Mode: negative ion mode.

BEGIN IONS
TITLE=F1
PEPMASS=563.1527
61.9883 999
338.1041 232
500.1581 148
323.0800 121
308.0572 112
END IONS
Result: Candidate ion formulas, none certain: C25H27N2O13- (score 0.36, explains 100%). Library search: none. CE 27.5.

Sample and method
Species named by the depositors: Coptis chinensis
Acquired on: Q Exactive
Project: Reference metabolome of Coptis chinensis, several tissues, redundant spectra removed
